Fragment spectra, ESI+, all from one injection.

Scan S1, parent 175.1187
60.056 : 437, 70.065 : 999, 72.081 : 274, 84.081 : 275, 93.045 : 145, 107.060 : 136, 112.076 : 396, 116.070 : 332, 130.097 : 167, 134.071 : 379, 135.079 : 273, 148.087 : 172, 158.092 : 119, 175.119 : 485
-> Tentatively Arginine, NC(N)=NCCCC(N)C(=O)O (C6H14N4O2, [M+H]+). Class: Carboxylic acids and derivatives. Estimated probability 0.65. Observed at 4.7 min.
Structure candidates for C6H14N4O2 [M+H]+, most likely first: Arginine, NC(N)=NCCCC(N)C(=O)O, p=0.65; not listed, p=0.35
Annotated peaks: 70.065 C4H8N+ loss of C2H7N3O2; 72.081 C4H10N+ loss of C2H5N3O2; 84.081 C5H10N+ loss of CH5N3O2; 93.045 C5H5N2+ loss of CH10N2O2; 116.070 C5H10NO2+ loss of CH5N3; 130.097 C5H12N3O+ loss of CH3NO; 158.092 C6H12N3O2+ loss of NH3; 175.119 C6H15N4O2+ (precursor)

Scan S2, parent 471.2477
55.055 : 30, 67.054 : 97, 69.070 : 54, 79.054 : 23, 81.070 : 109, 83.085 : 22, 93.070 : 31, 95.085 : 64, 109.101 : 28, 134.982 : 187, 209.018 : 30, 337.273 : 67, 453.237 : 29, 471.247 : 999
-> Tentatively CCCCCC=CCC=CCCCCCCCC(=O)OCC(O)COP(=O)(O)OC or a related isomer (C22H41O7P, [M+Na]+). Class: Glycerophospholipids. Estimated probability 0.57. Observed at 4.7 min.
Structure candidates for C22H41O7P [M+Na]+, most likely first: CCCCCC=CCC=CCCCCCCCC(=O)OCC(O)COP(=O)(O)OC, p=0.57; CCCCCC=CCC=CCCCCCCCC(=O)OC(CO)COP(=O)(O)OC (in silico), p=0.04; not listed, p=0.39
Annotated peaks: 55.055 C4H7+; 67.054 C5H7+; 69.070 C5H9+; 79.054 C6H7+; 81.070 C6H9+; 83.085 C6H11+; 93.070 C7H9+; 95.085 C7H11+; 109.101 C8H13+; 134.982 CH5NaO4P+; 209.018 C4H11NaO6P+; 337.273 C21H37O3+ loss of CH4NaO4P; 453.237 C22H39NaO6P+ loss of H2O; 471.247 C22H41NaO7P+ (precursor)

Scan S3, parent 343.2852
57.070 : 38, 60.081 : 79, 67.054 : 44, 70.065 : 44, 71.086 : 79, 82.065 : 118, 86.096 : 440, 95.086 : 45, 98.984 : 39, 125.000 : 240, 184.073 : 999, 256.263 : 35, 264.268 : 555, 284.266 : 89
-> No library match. No confident formula. Fragments with one fitting formula: 86.096 C5H12N+, 82.065 C5H8N+, 71.086 C5H11+, 60.081 C3H10N+. Observed at 4.8 min.

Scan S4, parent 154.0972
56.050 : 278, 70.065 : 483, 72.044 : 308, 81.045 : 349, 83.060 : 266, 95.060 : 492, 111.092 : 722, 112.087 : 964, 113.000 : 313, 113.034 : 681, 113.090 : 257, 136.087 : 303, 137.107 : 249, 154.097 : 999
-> Likely formula C7H11N3O ([M+H]+, ion C7H12N3O+). Estimated probability 0.86. Observed at 5.2 min.
Structure candidates for C7H11N3O [M+H]+, most likely first: N-Acetylhistamine, CC(=O)NCCc1c[nH]cn1, p=0.37; not listed, p=0.63
Annotated peaks: 56.050 C3H6N+ loss of C4H6N2O; 70.065 C4H8N+ loss of C3H4N2O; 72.044 C3H6NO+ loss of C4H6N2; 81.045 C4H5N2+ loss of C3H7NO; 83.060 C4H7N2+ loss of C3H5NO; 95.060 C5H7N2+ loss of C2H5NO; 111.092 C6H11N2+ loss of HNCO; 112.087 C5H10N3+ loss of C2H2O; 136.087 C7H10N3+ loss of H2O; 154.097 C7H12N3O+ (precursor)

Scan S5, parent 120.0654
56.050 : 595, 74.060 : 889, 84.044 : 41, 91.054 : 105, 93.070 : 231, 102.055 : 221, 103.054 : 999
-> Likely formula C4H9NO3 ([M+H]+, ion C4H10NO3+). Class: Carboxylic acids and derivatives. Estimated probability 0.98. Observed at 5.9 min.
Structure candidates for C4H9NO3 [M+H]+, most likely first: threonine, CC(O)C(N)C(=O)O, p=0.30; O=C(O)CNCCO, p=0.07; not listed, p=0.63
Annotated peaks: 56.050 C3H6N+ loss of CH2O2 + H2O; 74.060 C3H8NO+ loss of CH2O2; 84.044 C4H6NO+ loss of 2 H2O; 102.055 C4H8NO2+ loss of H2O

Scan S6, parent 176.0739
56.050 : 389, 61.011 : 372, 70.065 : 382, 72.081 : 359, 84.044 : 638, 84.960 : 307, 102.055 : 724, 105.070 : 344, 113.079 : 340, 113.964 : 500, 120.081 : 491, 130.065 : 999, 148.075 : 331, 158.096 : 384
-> Ion formula probably C7H14NO2S+. Observed at 5.9 min.

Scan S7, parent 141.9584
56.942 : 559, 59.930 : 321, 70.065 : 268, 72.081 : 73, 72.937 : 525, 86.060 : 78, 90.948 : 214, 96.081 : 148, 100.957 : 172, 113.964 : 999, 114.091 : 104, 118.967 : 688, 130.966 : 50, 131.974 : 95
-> Likely inorganic or metal-containing ion. Estimated probability 0.80. Observed at 6.0 min.

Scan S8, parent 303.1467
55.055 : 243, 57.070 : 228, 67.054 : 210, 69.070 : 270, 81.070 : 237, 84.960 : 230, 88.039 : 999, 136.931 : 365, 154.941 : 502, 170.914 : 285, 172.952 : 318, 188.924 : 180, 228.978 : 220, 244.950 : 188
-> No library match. No confident formula. Fragments with one fitting formula: 88.039 C3H6NO2+, 81.070 C6H9+, 69.070 C5H9+, 67.054 C5H7+, 57.070 C4H9+, 55.055 C4H7+. Observed at 6.0 min.

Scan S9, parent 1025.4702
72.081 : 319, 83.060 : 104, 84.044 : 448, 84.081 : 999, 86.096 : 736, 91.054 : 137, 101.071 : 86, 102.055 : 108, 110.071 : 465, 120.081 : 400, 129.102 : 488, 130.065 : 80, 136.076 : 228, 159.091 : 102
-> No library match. No confident formula. Fragments with one fitting formula: 159.091 C10H11N2+, 136.076 C8H10NO+, 130.065 C9H8N+, 129.102 C6H13N2O+, 120.081 C8H10N+, 110.071 C5H8N3+, 102.055 C4H8NO2+, 101.071 C4H9N2O+, 91.054 C7H7+, 86.096 C5H12N+, 84.081 C5H10N+, 84.044 C4H6NO+, 83.060 C4H7N2+, 72.081 C4H10N+. Observed at 6.0 min.

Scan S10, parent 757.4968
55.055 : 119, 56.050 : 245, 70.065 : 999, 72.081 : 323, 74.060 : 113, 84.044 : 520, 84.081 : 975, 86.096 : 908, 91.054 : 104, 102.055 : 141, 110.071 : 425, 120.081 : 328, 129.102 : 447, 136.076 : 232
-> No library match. No confident formula. Fragments with one fitting formula: 136.076 C8H10NO+, 129.102 C6H13N2O+, 120.081 C8H10N+, 110.071 C5H8N3+, 102.055 C4H8NO2+, 91.054 C7H7+, 86.096 C5H12N+, 84.081 C5H10N+, 84.044 C4H6NO+, 74.060 C3H8NO+, 72.081 C4H10N+, 70.065 C4H8N+, 56.050 C3H6N+, 55.055 C4H7+. Observed at 6.0 min.

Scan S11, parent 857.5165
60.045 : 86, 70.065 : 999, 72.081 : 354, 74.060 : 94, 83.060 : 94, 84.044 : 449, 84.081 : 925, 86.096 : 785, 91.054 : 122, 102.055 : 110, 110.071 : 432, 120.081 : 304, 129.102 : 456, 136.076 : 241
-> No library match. No confident formula. Fragments with one fitting formula: 136.076 C8H10NO+, 129.102 C6H13N2O+, 120.081 C8H10N+, 110.071 C5H8N3+, 102.055 C4H8NO2+, 91.054 C7H7+, 86.096 C5H12N+, 84.081 C5H10N+, 84.044 C4H6NO+, 83.060 C4H7N2+, 74.060 C3H8NO+, 72.081 C4H10N+, 70.065 C4H8N+, 60.045 C2H6NO+. Observed at 6.0 min.

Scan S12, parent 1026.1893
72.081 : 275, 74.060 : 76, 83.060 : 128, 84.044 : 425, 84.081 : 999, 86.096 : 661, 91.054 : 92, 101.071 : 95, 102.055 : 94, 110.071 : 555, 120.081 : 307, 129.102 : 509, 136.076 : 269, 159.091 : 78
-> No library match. No confident formula. Fragments with one fitting formula: 159.091 C10H11N2+, 136.076 C8H10NO+, 129.102 C6H13N2O+, 120.081 C8H10N+, 110.071 C5H8N3+, 102.055 C4H8NO2+, 101.071 C4H9N2O+, 91.054 C7H7+, 86.096 C5H12N+, 84.081 C5H10N+, 84.044 C4H6NO+, 83.060 C4H7N2+, 74.060 C3H8NO+, 72.081 C4H10N+. Observed at 6.1 min.

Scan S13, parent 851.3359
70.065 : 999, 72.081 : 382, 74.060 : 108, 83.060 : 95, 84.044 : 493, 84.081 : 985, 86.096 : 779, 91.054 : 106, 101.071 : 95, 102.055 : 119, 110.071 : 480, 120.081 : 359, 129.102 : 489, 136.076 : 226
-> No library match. No confident formula. Fragments with one fitting formula: 136.076 C8H10NO+, 129.102 C6H13N2O+, 120.081 C8H10N+, 110.071 C5H8N3+, 102.055 C4H8NO2+, 101.071 C4H9N2O+, 91.054 C7H7+, 86.096 C5H12N+, 84.081 C5H10N+, 84.044 C4H6NO+, 83.060 C4H7N2+, 74.060 C3H8NO+, 72.081 C4H10N+, 70.065 C4H8N+. Observed at 6.1 min.

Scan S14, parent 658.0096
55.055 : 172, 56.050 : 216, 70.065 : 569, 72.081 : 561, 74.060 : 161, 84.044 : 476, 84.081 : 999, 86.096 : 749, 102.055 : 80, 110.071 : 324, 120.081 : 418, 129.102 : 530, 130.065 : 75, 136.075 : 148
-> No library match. No confident formula. Fragments with one fitting formula: 136.075 C8H10NO+, 130.065 C9H8N+, 129.102 C6H13N2O+, 120.081 C8H10N+, 110.071 C5H8N3+, 102.055 C4H8NO2+, 86.096 C5H12N+, 84.081 C5H10N+, 84.044 C4H6NO+, 74.060 C3H8NO+, 72.081 C4H10N+, 70.065 C4H8N+, 56.050 C3H6N+, 55.055 C4H7+. Observed at 6.1 min.

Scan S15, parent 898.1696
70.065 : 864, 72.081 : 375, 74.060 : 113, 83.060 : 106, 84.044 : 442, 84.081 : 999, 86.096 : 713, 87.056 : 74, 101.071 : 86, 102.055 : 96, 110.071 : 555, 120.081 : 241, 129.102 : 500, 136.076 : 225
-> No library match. No confident formula. Fragments with one fitting formula: 136.076 C8H10NO+, 129.102 C6H13N2O+, 120.081 C8H10N+, 110.071 C5H8N3+, 102.055 C4H8NO2+, 101.071 C4H9N2O+, 87.056 C3H7N2O+, 86.096 C5H12N+, 84.081 C5H10N+, 84.044 C4H6NO+, 83.060 C4H7N2+, 74.060 C3H8NO+, 72.081 C4H10N+, 70.065 C4H8N+. Observed at 6.1 min.

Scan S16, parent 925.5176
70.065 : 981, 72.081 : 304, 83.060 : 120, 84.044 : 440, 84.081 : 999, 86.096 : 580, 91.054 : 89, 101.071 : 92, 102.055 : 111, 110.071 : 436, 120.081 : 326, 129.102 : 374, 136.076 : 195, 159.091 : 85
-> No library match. No confident formula. Fragments with one fitting formula: 159.091 C10H11N2+, 136.076 C8H10NO+, 129.102 C6H13N2O+, 120.081 C8H10N+, 110.071 C5H8N3+, 102.055 C4H8NO2+, 101.071 C4H9N2O+, 91.054 C7H7+, 86.096 C5H12N+, 84.081 C5H10N+, 84.044 C4H6NO+, 83.060 C4H7N2+, 72.081 C4H10N+, 70.065 C4H8N+. Observed at 6.2 min.

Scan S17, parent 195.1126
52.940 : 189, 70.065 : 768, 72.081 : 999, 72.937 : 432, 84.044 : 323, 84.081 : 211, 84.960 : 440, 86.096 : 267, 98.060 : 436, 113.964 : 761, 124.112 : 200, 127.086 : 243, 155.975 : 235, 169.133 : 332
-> Likely formula C10H14N2O2 ([M+H]+, ion C10H15N2O2+). Estimated probability 0.77. Observed at 6.2 min.
Annotated peaks: 70.065 C4H8N+ loss of C6H7NO2; 72.081 C4H10N+ loss of C6H5NO2; 84.044 C4H6NO+ loss of C6H9NO; 84.081 C5H10N+ loss of C5H5NO2; 86.096 C5H12N+ loss of C5H3NO2; 98.060 C5H8NO+ loss of C5H7NO; 124.112 C8H14N+ loss of C2HNO2; 127.086 C6H11N2O+ loss of C4H4O

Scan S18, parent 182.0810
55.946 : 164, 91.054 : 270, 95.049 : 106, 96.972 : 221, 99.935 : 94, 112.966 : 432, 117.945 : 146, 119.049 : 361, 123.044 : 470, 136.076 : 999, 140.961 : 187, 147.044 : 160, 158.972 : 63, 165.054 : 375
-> [M+H]+ of C9H11NO3, probably Tyrosine, NC(Cc1ccc(O)cc1)C(=O)O. Class: Carboxylic acids and derivatives. Estimated probability 0.79. Observed at 6.3 min.
Structure candidates for C9H11NO3 [M+H]+, most likely first: Tyrosine, NC(Cc1ccc(O)cc1)C(=O)O, p=0.79; not listed, p=0.21
Annotated peaks: 91.054 C7H7+ benzyl/tropylium; 95.049 C6H7O+ from *c1ccc(O)cc1; 119.049 C8H7O+ loss of CH5NO2; 123.044 C7H7O2+ loss of C2H5NO; 136.076 C8H10NO+ tyrosine immonium; 147.044 C9H7O2+ loss of H2O + NH3; 165.054 C9H9O3+ loss of NH3

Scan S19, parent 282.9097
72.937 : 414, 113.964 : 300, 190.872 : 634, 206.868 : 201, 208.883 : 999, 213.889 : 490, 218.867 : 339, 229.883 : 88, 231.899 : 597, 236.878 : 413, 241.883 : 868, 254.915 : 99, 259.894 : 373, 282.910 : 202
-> Likely inorganic or metal-containing ion. Estimated probability 0.80. Observed at 6.3 min.

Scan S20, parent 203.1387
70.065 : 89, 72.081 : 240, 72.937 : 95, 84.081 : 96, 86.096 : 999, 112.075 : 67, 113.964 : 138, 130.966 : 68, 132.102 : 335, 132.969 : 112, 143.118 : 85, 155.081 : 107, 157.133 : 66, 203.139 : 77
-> Likely formula C9H18N2O3 ([M+H]+, ion C9H19N2O3+). Class: Carboxylic acids and derivatives. Estimated probability 0.80. Observed at 6.6 min.
Structure candidates for C9H18N2O3 [M+H]+, most likely first: Ala-Ile, CCC(C)C(NC(=O)C(C)N)C(=O)O, p=0.15; Leu-ala, CC(C)CC(N)C(=O)NC(C)C(=O)O, p=0.04; Ala-Leu, CC(C)CC(NC(=O)C(C)N)C(=O)O, p=0.04; not listed, p=0.77
Annotated peaks: 70.065 C4H8N+ loss of C5H11NO3; 72.081 C4H10N+ loss of C5H9NO3; 84.081 C5H10N+ loss of C4H9NO3; 86.096 C5H12N+ loss of C4H7NO3; 112.075 C6H10NO+ loss of C3H9NO2; 132.102 C6H14NO2+ loss of C3H5NO; 143.118 C7H15N2O+ loss of C2H4O2; 155.081 C7H11N2O2+ loss of C2H8O; 157.133 C8H17N2O+ loss of CH2O2; 203.139 C9H19N2O3+ (precursor)

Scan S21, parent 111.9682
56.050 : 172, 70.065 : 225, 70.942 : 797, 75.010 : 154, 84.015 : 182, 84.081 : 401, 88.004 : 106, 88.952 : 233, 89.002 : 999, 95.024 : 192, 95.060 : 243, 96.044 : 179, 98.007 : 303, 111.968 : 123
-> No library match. No confident formula. Observed at 6.8 min.

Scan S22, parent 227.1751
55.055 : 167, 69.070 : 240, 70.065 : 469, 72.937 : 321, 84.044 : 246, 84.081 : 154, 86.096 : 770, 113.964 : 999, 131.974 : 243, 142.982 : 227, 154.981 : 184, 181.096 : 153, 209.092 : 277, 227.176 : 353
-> Ion formula C12H23N2O2+; adduct and structure open. This ion alone may not settle the call. Observed at 6.8 min.

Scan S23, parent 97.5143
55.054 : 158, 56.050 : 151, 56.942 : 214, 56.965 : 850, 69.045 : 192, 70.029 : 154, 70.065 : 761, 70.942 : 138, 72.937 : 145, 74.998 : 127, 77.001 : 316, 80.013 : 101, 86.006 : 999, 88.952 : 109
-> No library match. No confident formula. Observed at 6.8 min.

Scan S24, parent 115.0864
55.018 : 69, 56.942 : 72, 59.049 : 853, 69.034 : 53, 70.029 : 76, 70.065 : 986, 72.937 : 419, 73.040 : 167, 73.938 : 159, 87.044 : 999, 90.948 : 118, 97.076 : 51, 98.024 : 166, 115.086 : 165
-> Likely formula C5H10N2O ([M+H]+, ion C5H11N2O+). Class: Carboxylic acids and derivatives. Estimated probability 0.84. Observed at 6.8 min.
Structure candidates, most likely first: 3-aminopiperidin-2-one, NC1CCCNC1=O as [M+H]+, p=0.16; prolinamide, NC(=O)C1CCCN1 as [M+H]+, p=0.07; 3-amino-5-methylpyrrolidin-2-one, CC1CC(N)C(=O)N1 as [M+H]+, p=0.07; Ornithine, NCCCC(N)C(=O)O as [M+H-H2O]+, p=0.06; not listed, p=0.64
Annotated peaks: 55.018 C3H3O+ loss of C2H8N2; 59.049 C3H7O+ loss of C2H4N2; 69.034 C4H5O+ loss of CH6N2; 70.029 C3H4NO+ loss of C2H7N; 70.065 C4H8N+ loss of CH3NO; 73.040 C2H5N2O+ loss of C3H6; 97.076 C5H9N2+ loss of H2O; 115.086 C5H11N2O+ (precursor)

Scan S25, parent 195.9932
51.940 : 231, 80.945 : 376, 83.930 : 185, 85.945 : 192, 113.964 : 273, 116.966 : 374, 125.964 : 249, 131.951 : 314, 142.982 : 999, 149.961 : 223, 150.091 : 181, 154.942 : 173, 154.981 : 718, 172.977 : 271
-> Likely inorganic or metal-containing ion. Estimated probability 0.80. Observed at 6.8 min.

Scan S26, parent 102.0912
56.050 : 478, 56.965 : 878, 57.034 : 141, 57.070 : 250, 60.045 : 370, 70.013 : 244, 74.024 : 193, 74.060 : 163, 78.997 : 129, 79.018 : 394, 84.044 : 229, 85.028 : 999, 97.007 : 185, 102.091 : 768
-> Ion formula C5H12NO+; adduct and structure open. Much of the strong signal is not assigned to this ion. Observed at 7.0 min.

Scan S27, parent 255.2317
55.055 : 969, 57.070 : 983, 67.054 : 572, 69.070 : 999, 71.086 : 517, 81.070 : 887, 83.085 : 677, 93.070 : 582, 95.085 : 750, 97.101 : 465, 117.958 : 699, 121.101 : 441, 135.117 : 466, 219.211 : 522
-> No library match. No confident formula. Precursor loses 2 H2O to 219.211. Fragments with one fitting formula: 97.101 C7H13+, 95.085 C7H11+, 83.085 C6H11+, 81.070 C6H9+, 71.086 C5H11+, 69.070 C5H9+, 67.054 C5H7+, 57.070 C4H9+, 55.055 C4H7+. Observed at 7.1 min.

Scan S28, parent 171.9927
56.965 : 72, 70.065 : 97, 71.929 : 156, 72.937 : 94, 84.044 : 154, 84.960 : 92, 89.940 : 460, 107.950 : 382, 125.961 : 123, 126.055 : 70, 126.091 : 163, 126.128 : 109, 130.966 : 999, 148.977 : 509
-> Likely iron adduct ion: FeC4H8N2O2+. This scan alone may not settle the call. Estimated probability 0.88. Observed at 7.1 min.

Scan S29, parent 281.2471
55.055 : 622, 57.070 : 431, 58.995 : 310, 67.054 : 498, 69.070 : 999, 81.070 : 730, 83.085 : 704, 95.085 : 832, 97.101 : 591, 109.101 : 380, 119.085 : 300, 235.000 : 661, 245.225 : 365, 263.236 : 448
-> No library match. No confident formula. Precursor loses H2O to 263.236, 2 H2O to 245.225. Fragments with one fitting formula: 109.101 C8H13+, 97.101 C7H13+, 95.085 C7H11+, 83.085 C6H11+, 81.070 C6H9+, 69.070 C5H9+, 67.054 C5H7+, 57.070 C4H9+, 55.055 C4H7+. Observed at 7.1 min.

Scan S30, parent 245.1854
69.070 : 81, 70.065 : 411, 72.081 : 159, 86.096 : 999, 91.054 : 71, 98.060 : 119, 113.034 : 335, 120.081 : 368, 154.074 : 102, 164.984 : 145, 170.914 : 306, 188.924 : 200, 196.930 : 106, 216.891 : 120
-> Tentatively H-Leu-Ile-OH, CCC(C)C(NC(=O)C(N)CC(C)C)C(=O)O or a related isomer (C12H24N2O3, [M+H]+). Class: Carboxylic acids and derivatives. Estimated probability 0.54. Observed at 7.2 min.
Annotated peaks: 69.070 C5H9+ loss of C7H16N2O3; 70.065 C4H8N+ loss of C8H17NO3; 72.081 C4H10N+ loss of C8H15NO3; 86.096 C5H12N+ loss of C7H13NO3; 91.054 C7H7+ loss of C5H18N2O3; 98.060 C5H8NO+ loss of C7H17NO2; 113.034 C4H5N2O2+ loss of C8H20O; 120.081 C8H10N+ loss of C4H15NO3

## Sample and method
Source: Mus musculus
Acquired on: Q Exactive
Sample metadata: method: C8 reverse phase, positive mode, Q Exactive ddMS2; setting: duodenum; distance from anus: 50 cm; time: 12 days post infection; health: Chagas disease; treatment: Trypanosoma cruzi infection; material: small intestine tissue
Title: Mice GIMap Small-Intestine Positive
